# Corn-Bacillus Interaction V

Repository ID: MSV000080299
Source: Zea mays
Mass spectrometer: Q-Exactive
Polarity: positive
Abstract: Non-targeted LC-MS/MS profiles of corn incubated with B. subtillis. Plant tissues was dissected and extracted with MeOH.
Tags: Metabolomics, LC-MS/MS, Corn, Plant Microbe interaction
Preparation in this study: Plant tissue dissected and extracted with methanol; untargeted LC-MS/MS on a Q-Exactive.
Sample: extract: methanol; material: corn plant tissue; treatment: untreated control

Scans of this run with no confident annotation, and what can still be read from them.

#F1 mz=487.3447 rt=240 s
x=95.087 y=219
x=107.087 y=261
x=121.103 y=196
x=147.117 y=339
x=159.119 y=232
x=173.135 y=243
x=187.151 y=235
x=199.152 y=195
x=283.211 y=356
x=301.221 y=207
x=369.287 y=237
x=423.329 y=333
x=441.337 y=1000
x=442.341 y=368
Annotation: Neutral losses: CH2O2 to 441.337, CH2O2 + H2O to 423.329. Low-mass fragments fit 147.117 C11H15+.

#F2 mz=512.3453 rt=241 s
x=95.087 y=15
x=97.066 y=16
x=103.075 y=118 = C5H11O2+
x=115.075 y=108 = C6H11O2+
x=117.092 y=68
x=131.070 y=1000 = C6H11O3+
x=132.074 y=94
x=140.070 y=15
x=189.114 y=22
x=217.126 y=14
x=242.260 y=15
x=447.353 y=20
x=492.941 y=15
x=500.242 y=15
Annotation: Ion formula probably C24H50NO10+. (p = 0.59)

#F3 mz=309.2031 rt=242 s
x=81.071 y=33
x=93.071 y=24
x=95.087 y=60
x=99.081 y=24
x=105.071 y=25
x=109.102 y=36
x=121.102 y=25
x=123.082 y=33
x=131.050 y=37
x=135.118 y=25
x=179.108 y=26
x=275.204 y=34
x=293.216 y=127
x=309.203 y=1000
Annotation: Ion formula probably C13H29N2O6+. Another ion of the same compound would help confirm this.

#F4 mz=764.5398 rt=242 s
x=81.071 y=34
x=87.045 y=113 = C4H7O2+
x=89.060 y=1000 = C4H9O2+
x=90.064 y=34
x=95.086 y=30
x=117.092 y=28
x=131.072 y=39
x=133.086 y=569 = C6H13O3+
x=134.090 y=38
x=177.112 y=301 = C8H17O4+
x=264.773 y=23
x=283.174 y=29
x=575.507 y=174
x=576.518 y=136 = C33H70NO6+
Annotation: Ion formula probably C36H78NO15+. (p = 0.65).
Structure candidates for C36H74O15 [M+NH4]+, most likely first: CCCCCCCCOCCOCCOCCOCCOCCOCCOCCOCCOCCOCCOCCOCCOCCOCCO: 0.43; other: 0.57

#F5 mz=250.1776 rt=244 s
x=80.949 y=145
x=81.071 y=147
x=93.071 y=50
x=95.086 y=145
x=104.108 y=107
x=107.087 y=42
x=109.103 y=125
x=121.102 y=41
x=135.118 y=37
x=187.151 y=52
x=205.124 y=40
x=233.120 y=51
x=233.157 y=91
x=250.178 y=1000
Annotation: The ion is C13H25NNaO2+. Another ion of the same compound would help confirm this.

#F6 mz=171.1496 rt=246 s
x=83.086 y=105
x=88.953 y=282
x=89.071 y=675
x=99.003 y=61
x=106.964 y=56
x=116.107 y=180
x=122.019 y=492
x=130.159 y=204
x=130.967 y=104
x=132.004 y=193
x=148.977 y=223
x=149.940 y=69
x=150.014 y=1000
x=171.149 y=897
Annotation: Ion formula probably C9H19N2O+. Possibly formed in the source. Much of the strong signal is not assigned to this ion.

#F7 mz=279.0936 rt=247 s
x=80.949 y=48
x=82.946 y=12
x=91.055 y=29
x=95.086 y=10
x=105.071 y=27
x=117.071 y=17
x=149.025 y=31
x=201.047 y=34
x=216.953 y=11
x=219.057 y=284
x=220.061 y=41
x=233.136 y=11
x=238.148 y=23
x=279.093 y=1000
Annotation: Ion formula probably C18H16OP+.

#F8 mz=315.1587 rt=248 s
x=95.086 y=52 = C7H11+
x=107.087 y=46
x=135.119 y=43
x=149.097 y=53
x=187.076 y=1000 = C12H11O2+
x=188.082 y=118
x=199.078 y=53
x=203.074 y=96
x=213.094 y=98
x=227.147 y=88
x=232.932 y=120
x=250.942 y=53
x=269.156 y=73
x=271.170 y=51 = C18H23O2+ (loss of CO2)
Annotation: Tentatively CC(=O)c1ccc2c(c1)C(=O)CC1C(C)(C(=O)O)CCCC21C (C19H22O4, [M+H]+). (p = 0.51).
Structure candidates for C19H22O4 [M+H]+, most likely first: CC(=O)c1ccc2c(c1)C(=O)CC1C(C)(C(=O)O)CCCC21C: 0.51; other: 0.49

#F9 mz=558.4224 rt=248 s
x=99.081 y=41 = C6H11O+
x=101.096 y=38
x=115.075 y=104 = C6H11O2+
x=117.091 y=1000 = C6H13O2+
x=118.094 y=75
x=175.133 y=396 = C9H19O3+
x=176.136 y=43
x=233.175 y=141 = C12H25O4+
x=234.178 y=19
x=251.185 y=20
x=291.216 y=36
x=447.347 y=76
x=448.350 y=20
x=541.396 y=31
Annotation: Tentatively PPG (9), CC(O)COC(C)COC(C)COC(C)COC(C)COC(C)COC(C)COC(C)COC(C)CO (C27H56O10, [M+NH4]+). (p = 0.67).
Structure candidates for C27H56O10 [M+NH4]+, most likely first: PPG (9), CC(O)COC(C)COC(C)COC(C)COC(C)COC(C)COC(C)COC(C)COC(C)CO: 0.67; other: 0.33

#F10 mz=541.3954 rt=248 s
x=97.066 y=24
x=99.080 y=51 = C6H11O+
x=101.097 y=48
x=115.075 y=134 = C6H11O2+
x=117.091 y=1000 = C6H13O2+
x=118.096 y=74
x=175.133 y=300 = C9H19O3+
x=176.139 y=25
x=233.174 y=65 = C12H25O4+
x=447.348 y=113
x=448.358 y=33
Annotation: Tentatively PPG (9), CC(O)COC(C)COC(C)COC(C)COC(C)COC(C)COC(C)COC(C)COC(C)CO (C27H56O10, [M+H]+). Likely class: Organooxygen compounds. (p = 0.67).
Structure candidates for C27H56O10 [M+H]+, most likely first: PPG (9), CC(O)COC(C)COC(C)COC(C)COC(C)COC(C)COC(C)COC(C)COC(C)CO: 0.67; other: 0.33

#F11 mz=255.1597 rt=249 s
x=95.086 y=68 = C7H11+
x=109.101 y=176 = C8H13+
x=125.096 y=52 = C8H13O+
x=137.096 y=64 = C9H13O+
x=139.076 y=137 = C8H11O2+
x=149.133 y=120 = C11H17+
x=151.148 y=108 = C11H19+
x=167.143 y=86 = C11H19O+ (loss of C3H4O3)
x=191.143 y=44 = C13H19O+ (loss of CH2O2 + H2O)
x=195.138 y=1000 = C12H19O2+ (loss of C2H4O2)
x=196.141 y=148
x=232.932 y=65
x=250.939 y=39
x=255.159 y=97 = C14H23O4+ (precursor)
Annotation: C14H23O4+; most likely C14H22O4 as [M+H]+. No structure assigned. (p = 0.89)

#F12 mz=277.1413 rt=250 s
x=80.948 y=195
x=81.070 y=271 = C6H9+
x=91.054 y=174 = C7H7+
x=95.086 y=257 = C7H11+
x=105.070 y=136 = C8H9+
x=109.101 y=129 = C8H13+
x=117.070 y=122 = C9H9+
x=121.101 y=106 = C9H13+
x=123.118 y=104
x=145.103 y=70
x=149.025 y=66
x=219.057 y=140
x=233.133 y=165
x=277.141 y=1000 = C14H22NaO4+ (precursor)
Annotation: C14H22NaO4+; most likely C14H22O4 as [M+Na]+. No structure assigned. Another ion of the same compound would help confirm this. (p = 0.85)

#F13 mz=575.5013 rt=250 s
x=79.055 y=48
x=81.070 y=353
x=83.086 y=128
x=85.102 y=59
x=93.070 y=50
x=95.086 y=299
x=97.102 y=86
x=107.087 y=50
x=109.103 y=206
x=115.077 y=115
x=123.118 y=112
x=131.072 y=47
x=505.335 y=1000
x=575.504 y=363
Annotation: Low-mass fragments fit 97.102 C7H13+, 95.086 C7H11+, 93.070 C7H9+, 85.102 C6H13+, 81.070 C6H9+.

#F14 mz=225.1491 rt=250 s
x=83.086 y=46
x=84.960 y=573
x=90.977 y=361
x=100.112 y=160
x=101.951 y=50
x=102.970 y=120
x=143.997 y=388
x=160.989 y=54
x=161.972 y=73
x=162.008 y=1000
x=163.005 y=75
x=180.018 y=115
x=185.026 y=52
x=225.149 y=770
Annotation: Ion formula probably C13H21O3+. A better scan would help confirm this. Much of the strong signal is not assigned to this ion.

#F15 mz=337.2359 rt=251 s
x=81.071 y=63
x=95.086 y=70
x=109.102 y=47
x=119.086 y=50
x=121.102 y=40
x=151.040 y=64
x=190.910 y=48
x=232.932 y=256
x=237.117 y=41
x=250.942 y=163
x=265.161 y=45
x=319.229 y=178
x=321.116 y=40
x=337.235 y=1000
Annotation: Low-mass fragments fit 121.102 C9H13+, 119.086 C9H11+, 109.102 C8H13+, 95.086 C7H11+, 81.071 C6H9+.

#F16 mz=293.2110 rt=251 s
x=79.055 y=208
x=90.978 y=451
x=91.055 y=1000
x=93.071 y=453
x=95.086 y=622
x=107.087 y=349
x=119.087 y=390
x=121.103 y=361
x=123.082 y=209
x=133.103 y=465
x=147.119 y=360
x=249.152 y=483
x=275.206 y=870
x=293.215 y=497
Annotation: The ion is C18H29O3+.

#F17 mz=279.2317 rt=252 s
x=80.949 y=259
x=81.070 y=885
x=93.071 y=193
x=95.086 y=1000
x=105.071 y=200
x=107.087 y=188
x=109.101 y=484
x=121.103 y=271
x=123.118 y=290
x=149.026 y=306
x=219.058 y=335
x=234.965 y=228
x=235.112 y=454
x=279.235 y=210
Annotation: The ion is C18H31O2+. A better scan would help confirm this.

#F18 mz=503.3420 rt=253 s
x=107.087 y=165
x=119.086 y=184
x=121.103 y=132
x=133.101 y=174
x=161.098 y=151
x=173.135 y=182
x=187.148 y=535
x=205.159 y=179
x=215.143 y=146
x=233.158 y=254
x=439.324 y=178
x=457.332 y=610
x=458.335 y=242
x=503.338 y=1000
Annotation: Neutral losses: CH2O2 + H2O to 439.324. Low-mass fragments fit 133.101 C10H13+, 119.086 C9H11+.

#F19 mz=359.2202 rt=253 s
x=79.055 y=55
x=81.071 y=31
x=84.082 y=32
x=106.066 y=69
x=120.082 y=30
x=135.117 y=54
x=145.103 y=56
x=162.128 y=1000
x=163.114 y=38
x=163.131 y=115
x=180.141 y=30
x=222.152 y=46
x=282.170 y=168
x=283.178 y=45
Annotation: The ion is C20H32NaO4+. Another ion of the same compound would help confirm this. Much of the strong signal is not assigned to this ion.

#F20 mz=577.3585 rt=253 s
x=81.071 y=42 = C6H9+
x=85.102 y=11
x=95.087 y=40
x=96.090 y=10
x=102.092 y=8
x=109.102 y=15
x=277.885 y=9
x=331.788 y=11
x=447.354 y=12
x=505.335 y=634 = C24H50NaO9+ (loss of C3H4O2)
x=506.338 y=182
x=507.351 y=38 = C26H51O9+ (loss of CH3NaO2)
x=561.368 y=10
x=577.357 y=1000 = C27H54NaO11+ (precursor)
Annotation: Ion formula probably C27H54NaO11+. A better scan would help confirm this. (p = 0.73).
Structure candidates for C27H54O11 [M+Na]+, most likely first: CCCCCCCCOCCOCCOCCOCCOCCOCCOCCOCCOCCC(=O)O: 0.32; other: 0.68

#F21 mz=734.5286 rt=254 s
x=87.045 y=47
x=89.060 y=1000 = C4H9O2+
x=90.064 y=19
x=107.072 y=20
x=117.092 y=47
x=129.092 y=16
x=131.071 y=22
x=133.086 y=284 = C6H13O3+
x=177.112 y=411 = C8H17O4+
x=178.118 y=17
x=184.075 y=17
x=235.158 y=59
x=447.354 y=21
x=473.203 y=15
Annotation: C35H76NO14+; most likely C35H72O14 as [M+NH4]+. No structure assigned. (p = 0.76).
Structure candidates for C35H72O14 [M+NH4]+, most likely first: CC(CO)OCC(C)OCC(C)OCC(C)OCC(C)OCC(C)OCC(C)OCC(C)OCC(C)OCCOCCOCCOCCO (in silico): 0.14; CCCCCCCCCOCCOCCOCCOCCOCCOCCOCCOCCOCCOCCOCCOCCOCCO: 0.05; other: 0.81

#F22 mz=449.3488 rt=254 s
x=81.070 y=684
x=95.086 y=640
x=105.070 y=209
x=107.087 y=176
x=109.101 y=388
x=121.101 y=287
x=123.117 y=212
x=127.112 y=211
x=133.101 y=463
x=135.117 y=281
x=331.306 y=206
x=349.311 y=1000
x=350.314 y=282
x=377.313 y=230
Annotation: Low-mass fragments fit 135.117 C10H15+, 133.101 C10H13+, 127.112 C8H15O+, 123.117 C9H15+, 121.101 C9H13+, 109.101 C8H13+, 105.070 C8H9+, 95.086 C7H11+, 81.070 C6H9+. Formula candidates: C24H49O7+ (score 0.37, explains 64%).

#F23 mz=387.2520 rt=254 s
x=81.071 y=240 = C6H9+
x=89.061 y=86
x=93.071 y=85 = C7H9+
x=95.087 y=206
x=105.070 y=1000 = C8H9+
x=107.087 y=165
x=109.102 y=77 = C8H13+
x=119.087 y=69
x=121.102 y=122 = C9H13+
x=123.118 y=216
x=135.119 y=156
x=333.284 y=162
x=343.232 y=83
x=351.295 y=156
Annotation: Ion formula probably C22H36NaO4+. Another ion of the same compound would help confirm this. (p = 0.74)

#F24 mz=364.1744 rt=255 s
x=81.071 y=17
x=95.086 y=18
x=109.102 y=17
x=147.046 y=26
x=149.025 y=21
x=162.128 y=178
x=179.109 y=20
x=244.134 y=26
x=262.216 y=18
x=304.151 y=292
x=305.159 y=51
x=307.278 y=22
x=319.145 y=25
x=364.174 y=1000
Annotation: Low-mass fragments fit 162.128 C11H16N+, 81.071 C6H9+.

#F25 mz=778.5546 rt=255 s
x=87.045 y=118 = C4H7O2+
x=89.060 y=871 = C4H9O2+
x=117.092 y=21
x=131.071 y=38
x=133.086 y=1000 = C6H13O3+
x=134.091 y=88
x=175.099 y=22
x=175.135 y=19
x=177.115 y=82
x=221.142 y=58
x=225.953 y=18
x=239.153 y=31
x=279.183 y=28
x=447.352 y=20
Annotation: C37H80NO15+; most likely C37H76O15 as [M+NH4]+. No structure assigned. A better scan would help confirm this. (p = 0.74).
Structure candidates for C37H76O15 [M+NH4]+, most likely first: CCCCCCCCCOCCOCCOCCOCCOCCOCCOCCOCCOCCOCCOCCOCCOCCOCCO: 0.27; other: 0.73

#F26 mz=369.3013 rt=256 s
x=81.070 y=542 = C6H9+
x=83.087 y=182 = C6H11+
x=93.070 y=303 = C7H9+
x=95.086 y=457 = C7H11+
x=107.087 y=206
x=109.101 y=248 = C8H13+
x=121.101 y=353 = C9H13+
x=124.087 y=1000
x=127.113 y=143
x=135.119 y=202
x=333.279 y=611 = C22H37O2+ (loss of 2 H2O)
x=334.287 y=176 = C22H38O2+•
x=351.290 y=720 = C22H39O3+ (loss of H2O)
x=352.299 y=146
Annotation: The ion is C22H41O4+. (p = 0.93)

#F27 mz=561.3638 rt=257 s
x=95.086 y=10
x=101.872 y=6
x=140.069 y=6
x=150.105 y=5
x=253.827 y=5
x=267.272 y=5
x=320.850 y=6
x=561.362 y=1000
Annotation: The ion is C27H54NaO10+. Another ion of the same compound would help confirm this.

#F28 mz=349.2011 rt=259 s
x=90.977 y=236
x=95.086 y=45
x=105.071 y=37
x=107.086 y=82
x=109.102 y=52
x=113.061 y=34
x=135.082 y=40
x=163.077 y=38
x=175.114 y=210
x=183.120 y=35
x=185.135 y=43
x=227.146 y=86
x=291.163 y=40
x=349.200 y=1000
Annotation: The ion is C20H29O5+.

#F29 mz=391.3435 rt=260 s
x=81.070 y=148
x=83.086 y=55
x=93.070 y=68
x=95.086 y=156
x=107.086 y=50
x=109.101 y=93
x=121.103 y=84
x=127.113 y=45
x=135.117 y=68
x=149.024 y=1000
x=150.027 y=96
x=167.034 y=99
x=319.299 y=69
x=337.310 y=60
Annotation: Low-mass fragments fit 135.117 C10H15+, 109.101 C8H13+, 95.086 C7H11+, 93.070 C7H9+, 83.086 C6H11+, 81.070 C6H9+.
